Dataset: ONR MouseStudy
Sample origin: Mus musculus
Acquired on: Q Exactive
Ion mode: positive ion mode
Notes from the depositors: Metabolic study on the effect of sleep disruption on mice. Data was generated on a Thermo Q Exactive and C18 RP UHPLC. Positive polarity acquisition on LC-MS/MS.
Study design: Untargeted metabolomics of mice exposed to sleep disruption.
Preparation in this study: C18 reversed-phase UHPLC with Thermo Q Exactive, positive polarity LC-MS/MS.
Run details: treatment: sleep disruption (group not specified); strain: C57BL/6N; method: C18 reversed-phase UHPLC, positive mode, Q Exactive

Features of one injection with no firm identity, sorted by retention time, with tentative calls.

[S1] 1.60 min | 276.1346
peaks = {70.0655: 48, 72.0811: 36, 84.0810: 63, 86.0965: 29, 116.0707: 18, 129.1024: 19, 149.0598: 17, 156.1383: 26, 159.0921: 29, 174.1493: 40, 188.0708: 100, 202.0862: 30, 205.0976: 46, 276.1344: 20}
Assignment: Tentatively Alanyl-tryptophan, CC(N)C(=O)NC(Cc1c[nH]c2ccccc12)C(=O)O or a related isomer (C14H17N3O3, [M+H]+). (p = 0.69).
Peaks: m/z 70.0655 C4H8N+ | m/z 72.0811 C4H10N+ | m/z 84.0810 C5H10N+ | m/z 86.0965 C5H12N+ | m/z 116.0707 C5H10NO2+ | m/z 129.1024 C6H13N2O+ | m/z 149.0598 C9H9O2+ | m/z 159.0921 C10H11N2+ | m/z 188.0708 C11H10NO2+ | m/z 202.0862 C12H12NO2+ | m/z 205.0976 C11H13N2O2+ | m/z 276.1344 precursor
Structure candidates for C14H17N3O3 [M+H]+, most likely first: Alanyl-tryptophan, CC(N)C(=O)NC(Cc1c[nH]c2ccccc12)C(=O)O (69%) | other (31%)

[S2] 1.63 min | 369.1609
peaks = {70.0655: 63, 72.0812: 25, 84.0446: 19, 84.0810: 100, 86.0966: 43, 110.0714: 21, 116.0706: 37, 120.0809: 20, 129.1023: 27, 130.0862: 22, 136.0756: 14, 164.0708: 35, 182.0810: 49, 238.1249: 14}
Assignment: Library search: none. Ranked ion formulas (unconfirmed): C21H22FN2O3+ (score 0.23, explains 100%). Low-mass fragments fit 120.0809 C8H10N+, 116.0706 C5H10NO2+, 86.0966 C5H12N+, 84.0810 C5H10N+, 84.0446 C4H6NO+, 72.0812 C4H10N+, 70.0655 C4H8N+.

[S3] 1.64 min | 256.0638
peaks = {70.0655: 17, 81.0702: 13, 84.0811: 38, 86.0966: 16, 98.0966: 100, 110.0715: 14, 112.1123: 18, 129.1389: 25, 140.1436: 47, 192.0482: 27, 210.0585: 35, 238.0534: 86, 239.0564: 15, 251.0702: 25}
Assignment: C11H14NO4S+; most likely C11H13NO4S as [M+H]+. No structure assigned.

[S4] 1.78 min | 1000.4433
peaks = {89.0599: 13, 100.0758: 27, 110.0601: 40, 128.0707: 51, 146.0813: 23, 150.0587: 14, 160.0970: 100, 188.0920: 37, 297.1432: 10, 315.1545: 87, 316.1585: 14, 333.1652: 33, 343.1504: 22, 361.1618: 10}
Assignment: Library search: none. Formula: undetermined. Low-mass fragments fit 146.0813 C6H12NO3+, 89.0599 C4H9O2+.

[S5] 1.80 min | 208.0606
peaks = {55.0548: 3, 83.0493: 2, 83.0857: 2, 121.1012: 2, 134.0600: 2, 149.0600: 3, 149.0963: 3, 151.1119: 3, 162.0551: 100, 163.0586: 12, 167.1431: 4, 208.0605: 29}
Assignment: C10H10NO4+; most likely C10H9NO4 as [M+H]+. No structure assigned. (p = 0.89).
Peaks: m/z 162.0551 C9H8NO2+ | m/z 208.0605 precursor

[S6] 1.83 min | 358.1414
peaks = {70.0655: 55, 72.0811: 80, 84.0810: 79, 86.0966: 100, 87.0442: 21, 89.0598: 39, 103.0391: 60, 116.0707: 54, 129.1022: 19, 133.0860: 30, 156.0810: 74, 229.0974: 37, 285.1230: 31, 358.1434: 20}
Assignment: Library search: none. Formula: undetermined. Losses from the precursor: C5H7NO3 to 229.0974. Low-mass fragments fit 156.0810 C11H10N+, 116.0707 C5H10NO2+, 103.0391 C4H7O3+, 89.0598 C4H9O2+, 87.0442 C4H7O2+, 86.0966 C5H12N+, 84.0810 C5H10N+, 72.0811 C4H10N+, 70.0655 C4H8N+.

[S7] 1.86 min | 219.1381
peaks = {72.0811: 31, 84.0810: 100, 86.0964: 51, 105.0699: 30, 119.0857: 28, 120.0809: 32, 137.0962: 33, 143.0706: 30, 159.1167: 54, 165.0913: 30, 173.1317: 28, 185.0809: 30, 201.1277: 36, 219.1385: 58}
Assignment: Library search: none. Formula: undetermined. Losses from the precursor: H2O to 201.1277, CH2O2 to 173.1317, C2H4O2 to 159.1167. Low-mass fragments fit 159.1167 C12H15+, 119.0857 C9H11+, 105.0699 C8H9+, 86.0964 C5H12N+, 84.0810 C5H10N+, 72.0811 C4H10N+.

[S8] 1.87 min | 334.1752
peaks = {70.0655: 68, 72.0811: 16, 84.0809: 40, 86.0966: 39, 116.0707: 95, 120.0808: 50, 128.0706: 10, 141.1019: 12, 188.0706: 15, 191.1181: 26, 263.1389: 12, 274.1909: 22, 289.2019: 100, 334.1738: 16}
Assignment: The ion is C17H24N3O4+. (p = 0.95).
Peaks: m/z 70.0655 C4H8N+ | m/z 72.0811 C4H10N+ | m/z 84.0809 C5H10N+ | m/z 86.0966 C5H12N+ | m/z 116.0707 C5H10NO2+ | m/z 120.0808 C8H10N+ | m/z 128.0706 C6H10NO2+ | m/z 141.1019 C7H13N2O+ | m/z 188.0706 C11H10NO2+ | m/z 191.1181 C11H15N2O+ | m/z 263.1389 C14H19N2O3+ | m/z 334.1738 precursor
